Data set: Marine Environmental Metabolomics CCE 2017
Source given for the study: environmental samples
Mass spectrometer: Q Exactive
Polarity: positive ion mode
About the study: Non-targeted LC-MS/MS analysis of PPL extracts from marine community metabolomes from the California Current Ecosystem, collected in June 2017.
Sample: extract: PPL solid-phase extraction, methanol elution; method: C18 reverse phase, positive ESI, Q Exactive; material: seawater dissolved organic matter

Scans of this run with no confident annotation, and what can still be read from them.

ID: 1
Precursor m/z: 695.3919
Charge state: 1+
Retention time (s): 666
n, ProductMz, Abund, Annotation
1, 695.3929, 100, C42H56NaO7+ precursor
2, 113.0962, 47, C7H13O+
3, 635.3676, 36, 
4, 155.1066, 35, C9H15O2+
5, 177.0889, 21, C9H14NaO2+
6, 97.0651, 19, C6H9O+
7, 95.0858, 12, C7H11+
8, 289.1401, 4, 
9, 311.1620, 4, C18H24NaO3+
10, 261.1453, 4, C14H22NaO3+
11, 533.0331, 3, 
12, 531.6894, 3, 
$$$$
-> Ion C42H56NaO7+, likely [M+Na]+ of C42H56O7; structure open. Estimated probability 0.81.

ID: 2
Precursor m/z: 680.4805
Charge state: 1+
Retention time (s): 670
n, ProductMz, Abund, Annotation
1, 495.2660, 100, C30H40O4P+
2, 607.3915, 67, C38H56O4P+
3, 551.3286, 59, C34H48O4P+
4, 439.2033, 57, C26H32O4P+
5, 663.4539, 34, C42H64O4P+
6, 383.1412, 34, C22H24O4P+
7, 327.0781, 14, C18H16O4P+
$$$$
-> [M+NH4]+ of C42H63O4P, probably Tris(2,4-di-tert-butylphenyl)phosphate, CC(C)(C)c1ccc(OP(=O)(Oc2ccc(C(C)(C)C)cc2C(C)(C)C)Oc2ccc(C(C)(C)C)cc2C(C)(C)C)c(C(C)(C)C)c1. Estimated probability 0.84.
Chance of each structure for C42H63O4P [M+NH4]+: Tris(2,4-di-tert-butylphenyl)phosphate, CC(C)(C)c1ccc(OP(=O)(Oc2ccc(C(C)(C)C)cc2C(C)(C)C)Oc2ccc(C(C)(C)C)cc2C(C)(C)C)c(C(C)(C)C)c1: 0.84; other: 0.16

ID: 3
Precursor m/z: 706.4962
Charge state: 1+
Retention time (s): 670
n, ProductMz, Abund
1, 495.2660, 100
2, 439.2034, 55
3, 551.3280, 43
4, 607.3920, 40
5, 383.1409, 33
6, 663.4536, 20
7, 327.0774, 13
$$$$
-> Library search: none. Ranked ion formulas (unconfirmed): C44H69NO4P+ (100% of fragment height).

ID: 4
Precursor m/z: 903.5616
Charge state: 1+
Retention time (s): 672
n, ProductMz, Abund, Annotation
1, 625.2667, 100, C35H37N4O7+
2, 538.2581, 82, C34H36NO5+
3, 537.2499, 79, C32H33N4O4+
4, 503.2451, 62, C32H31N4O2+
5, 565.2440, 50, C33H33N4O5+
6, 903.5659, 47, C55H75N4O7+ precursor
7, 521.2531, 43, C31H37O7+
8, 885.5513, 29, C55H73N4O6+
9, 581.2788, 29, C36H39NO6+•
10, 547.2352, 25, C33H31N4O4+
11, 607.2555, 25, C35H35N4O6+
12, 493.2589, 19, 
13, 465.2267, 17, C28H33O6+
14, 523.2379, 9, 
$$$$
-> Tentatively C=Cc1c(C)c2cc3nc(c4c5nc(cc6[nH]c(cc1[nH]2)c(C)c6CC)C(C)=C5C(=O)OC4(O)C(=O)OC)C(CCC(=O)OCC=C(C)CCCC(C)CCCC(C)CCCC(C)C)C3C or a related isomer (C55H74N4O7, [M+H]+). Likely class: Tetrapyrroles and derivatives. Estimated probability 0.62.
Chance of each structure for C55H74N4O7 [M+H]+: C=Cc1c(C)c2cc3nc(c4c5nc(cc6[nH]c(cc1[nH]2)c(C)c6CC)C(C)=C5C(=O)OC4(O)C(=O)OC)C(CCC(=O)OCC=C(C)CCCC(C)CCCC(C)CCCC(C)C)C3C: 0.62; other: 0.38

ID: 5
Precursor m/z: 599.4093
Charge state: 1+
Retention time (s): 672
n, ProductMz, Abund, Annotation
1, 155.1067, 100, C9H15O2+
2, 113.0961, 53, C7H13O+
3, 97.0648, 25, C6H9O+
4, 95.0855, 12, C7H11+
$$$$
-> Ion formula probably C40H55O4+. Estimated probability 0.67.

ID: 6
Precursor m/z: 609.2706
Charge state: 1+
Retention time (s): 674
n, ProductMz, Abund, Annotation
1, 609.2724, 100, C35H37N4O6+ precursor
2, 531.2374, 47, C30H33N3O6+•
3, 591.2574, 46, 
4, 121.0651, 42, C8H9O+
5, 95.0492, 29, C6H7O+
6, 435.4561, 24, 
7, 559.2344, 22, C34H31N4O4+
8, 93.0699, 21, C7H9+
9, 113.0598, 19, C6H9O2+
10, 97.0647, 10, C6H9O+
11, 139.0753, 9, C8H11O2+
12, 485.2330, 7, 
13, 515.2460, 7, 
14, 447.3471, 7, 
$$$$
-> Ion formula probably C35H37N4O6+. Estimated probability 0.59.

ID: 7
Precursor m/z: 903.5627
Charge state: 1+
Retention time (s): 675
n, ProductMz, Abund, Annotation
1, 538.2578, 100, 
2, 537.2496, 95, C32H33N4O4+
3, 503.2445, 83, 
4, 625.2664, 82, C35H37N4O7+
5, 565.2459, 71, 
6, 903.5645, 47, C55H75N4O7+ precursor
7, 521.2551, 37, 
8, 607.2560, 26, C35H35N4O6+
9, 547.2383, 26, 
10, 493.2600, 25, 
11, 885.5608, 24, 
12, 465.2287, 24, 
13, 581.2747, 23, C34H37N4O5+
14, 606.2448, 13, 
$$$$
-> Tentatively C=Cc1c(C)c2cc3nc(c4c5nc(cc6[nH]c(cc1[nH]2)c(C)c6CC)C(C)=C5C(=O)OC4(O)C(=O)OC)C(CCC(=O)OCC=C(C)CCCC(C)CCCC(C)CCCC(C)C)C3C or a related isomer (C55H74N4O7, [M+H]+). Likely class: Tetrapyrroles and derivatives. Estimated probability 0.61.
Chance of each structure for C55H74N4O7 [M+H]+: C=Cc1c(C)c2cc3nc(c4c5nc(cc6[nH]c(cc1[nH]2)c(C)c6CC)C(C)=C5C(=O)OC4(O)C(=O)OC)C(CCC(=O)OCC=C(C)CCCC(C)CCCC(C)CCCC(C)C)C3C: 0.61; other: 0.39

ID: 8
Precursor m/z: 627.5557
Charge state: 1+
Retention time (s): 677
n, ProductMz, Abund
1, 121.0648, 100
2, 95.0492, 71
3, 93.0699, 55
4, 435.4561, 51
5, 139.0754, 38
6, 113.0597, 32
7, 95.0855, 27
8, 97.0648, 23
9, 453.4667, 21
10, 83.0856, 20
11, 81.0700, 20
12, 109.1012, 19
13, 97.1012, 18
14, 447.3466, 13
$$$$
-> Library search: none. Ranked ion formulas (unconfirmed): C38H75O6+ (96% of fragment height). The first would be C38H74O6 as [M+H]+. Under C38H75O6+: main product ions: 453.4667 C30H61O2+, 435.4561 C30H59O+, 139.0754 C8H11O2+, 121.0648 C8H9O+, 113.0597 C6H9O2+, 109.1012 C8H13+, 97.1012 C7H13+, 97.0648 C6H9O+, 95.0855 C7H11+, 95.0492 C6H7O+, 93.0699 C7H9+, 83.0856 C6H11+, 81.0700 C6H9+.

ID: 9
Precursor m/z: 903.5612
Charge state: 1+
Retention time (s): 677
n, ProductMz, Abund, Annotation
1, 537.2507, 100, C32H33N4O4+
2, 538.2569, 87, C32H34N4O4+•
3, 625.2665, 86, C35H37N4O7+
4, 503.2440, 77, 
5, 565.2443, 68, C33H33N4O5+
6, 903.5626, 38, C55H75N4O7+ precursor
7, 521.2523, 37, 
8, 885.5522, 29, C55H73N4O6+
9, 465.2310, 28, C31H31NO3+•
10, 607.2546, 26, C35H35N4O6+
11, 581.2784, 22, C36H39NO6+•
12, 493.2584, 22, C30H37O6+
13, 547.2339, 20, C33H31N4O4+
14, 451.2150, 15, C30H29NO3+•
$$$$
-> Tentatively C=Cc1c(C)c2cc3nc(c4c5nc(cc6[nH]c(cc1[nH]2)c(C)c6CC)C(C)=C5C(=O)OC4(O)C(=O)OC)C(CCC(=O)OCC=C(C)CCCC(C)CCCC(C)CCCC(C)C)C3C or a related isomer (C55H74N4O7, [M+H]+). Estimated probability 0.61.
Chance of each structure for C55H74N4O7 [M+H]+: C=Cc1c(C)c2cc3nc(c4c5nc(cc6[nH]c(cc1[nH]2)c(C)c6CC)C(C)=C5C(=O)OC4(O)C(=O)OC)C(CCC(=O)OCC=C(C)CCCC(C)CCCC(C)CCCC(C)C)C3C: 0.61; other: 0.39

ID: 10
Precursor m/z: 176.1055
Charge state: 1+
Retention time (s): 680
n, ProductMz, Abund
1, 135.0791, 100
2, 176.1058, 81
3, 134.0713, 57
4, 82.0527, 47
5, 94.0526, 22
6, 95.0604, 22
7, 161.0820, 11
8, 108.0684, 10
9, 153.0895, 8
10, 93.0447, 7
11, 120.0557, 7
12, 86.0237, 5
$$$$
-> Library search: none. No formula scored well. Small ions: 161.0820 C8H9N4+, 134.0713 C7H8N3+, 120.0557 C6H6N3+.

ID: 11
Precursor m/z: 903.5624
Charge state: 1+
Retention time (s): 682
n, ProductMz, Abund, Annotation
1, 537.2496, 100, C32H33N4O4+
2, 538.2576, 97, 
3, 503.2445, 95, 
4, 625.2671, 84, C35H37N4O7+
5, 565.2456, 79, C33H33N4O5+
6, 521.2539, 42, 
7, 903.5641, 38, C55H75N4O7+ precursor
8, 885.5506, 37, C55H73N4O6+
9, 607.2578, 31, C37H37NO7+•
10, 581.2745, 24, C34H37N4O5+
11, 547.2328, 23, C33H31N4O4+
12, 465.2288, 22, C29H29N4O2+
13, 493.2572, 18, 
14, 451.2134, 16, C28H27N4O2+
$$$$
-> Tentatively C=Cc1c(C)c2cc3nc(c4c5nc(cc6[nH]c(cc1[nH]2)c(C)c6CC)C(C)=C5C(=O)OC4(O)C(=O)OC)C(CCC(=O)OCC=C(C)CCCC(C)CCCC(C)CCCC(C)C)C3C or a related isomer (C55H74N4O7, [M+H]+). Estimated probability 0.61.
Chance of each structure for C55H74N4O7 [M+H]+: C=Cc1c(C)c2cc3nc(c4c5nc(cc6[nH]c(cc1[nH]2)c(C)c6CC)C(C)=C5C(=O)OC4(O)C(=O)OC)C(CCC(=O)OCC=C(C)CCCC(C)CCCC(C)CCCC(C)C)C3C: 0.61; other: 0.39

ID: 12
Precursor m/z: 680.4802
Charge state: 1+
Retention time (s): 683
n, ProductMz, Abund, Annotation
1, 495.2660, 100, C30H40O4P+
2, 439.2030, 71, C26H32O4P+
3, 551.3288, 52, C34H48O4P+
4, 607.3907, 45, C38H56O4P+
5, 383.1409, 40, C22H24O4P+
6, 663.4591, 38, 
7, 327.0782, 24, C18H16O4P+
8, 600.5765, 5, 
9, 259.8457, 5, 
$$$$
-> [M+NH4]+ of C42H63O4P, probably Tris(2,4-di-tert-butylphenyl)phosphate, CC(C)(C)c1ccc(OP(=O)(Oc2ccc(C(C)(C)C)cc2C(C)(C)C)Oc2ccc(C(C)(C)C)cc2C(C)(C)C)c(C(C)(C)C)c1. Estimated probability 0.84.
Chance of each structure for C42H63O4P [M+NH4]+: Tris(2,4-di-tert-butylphenyl)phosphate, CC(C)(C)c1ccc(OP(=O)(Oc2ccc(C(C)(C)C)cc2C(C)(C)C)Oc2ccc(C(C)(C)C)cc2C(C)(C)C)c(C(C)(C)C)c1: 0.84; other: 0.16

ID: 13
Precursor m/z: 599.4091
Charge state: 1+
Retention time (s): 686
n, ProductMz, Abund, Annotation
1, 155.1067, 100, C9H15O2+
2, 113.0960, 50, C7H13O+
3, 97.0649, 27, C6H9O+
4, 599.4169, 18, C40H55O4+ precursor
5, 95.0855, 16, C7H11+
6, 165.0916, 7, C10H13O2+
7, 221.1541, 7, C14H21O2+
8, 109.1014, 6, C8H13+
9, 203.1427, 5, C14H19O+
10, 121.1012, 4, C9H13+
$$$$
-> Ion formula probably C40H55O4+. Estimated probability 0.67.

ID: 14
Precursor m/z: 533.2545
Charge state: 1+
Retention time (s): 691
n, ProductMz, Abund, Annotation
1, 533.2563, 100, C33H33N4O3+ precursor
2, 515.2445, 73, C33H31N4O2+
3, 277.2158, 14, 
4, 500.2213, 11, C32H28N4O2+•
5, 294.2434, 10, 
6, 505.2568, 7, 
$$$$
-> Ion C33H33N4O3+, likely [M+H]+ of C33H32N4O3; structure open. Estimated probability 0.77.

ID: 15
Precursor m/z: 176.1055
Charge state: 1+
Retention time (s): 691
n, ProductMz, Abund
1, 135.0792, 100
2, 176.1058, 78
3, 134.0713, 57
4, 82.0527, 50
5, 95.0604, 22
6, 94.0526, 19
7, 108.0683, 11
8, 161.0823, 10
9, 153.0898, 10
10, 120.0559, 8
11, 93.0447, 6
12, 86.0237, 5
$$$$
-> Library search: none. No formula scored well. Small ions: 161.0823 C8H9N4+, 134.0713 C7H8N3+, 120.0559 C6H6N3+.
